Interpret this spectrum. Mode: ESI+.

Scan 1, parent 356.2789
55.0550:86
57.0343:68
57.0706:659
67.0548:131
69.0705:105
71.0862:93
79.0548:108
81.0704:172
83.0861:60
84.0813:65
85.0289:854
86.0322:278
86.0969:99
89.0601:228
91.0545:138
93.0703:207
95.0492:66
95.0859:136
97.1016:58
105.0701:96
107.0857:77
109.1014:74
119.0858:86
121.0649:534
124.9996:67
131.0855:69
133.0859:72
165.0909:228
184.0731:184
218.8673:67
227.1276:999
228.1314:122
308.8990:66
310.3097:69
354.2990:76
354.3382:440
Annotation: Tentative composition C20H38NO4+. (p = 0.89). RT 2.9 min.
Candidates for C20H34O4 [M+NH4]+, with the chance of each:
  CC(C)(C)CC(C)(C)c1ccc(OCCOCCOCCO)cc1 0.28
  2-[2-[2-(4-octylphenoxy)ethoxy]ethoxy]ethanol, CCCCCCCCc1ccc(OCCOCCOCCO)cc1 0.03
  not listed 0.69

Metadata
Instrument: Q Exactive
Run type: pooled QC
Method: C8 column, positive mode, Q Exactive
Title: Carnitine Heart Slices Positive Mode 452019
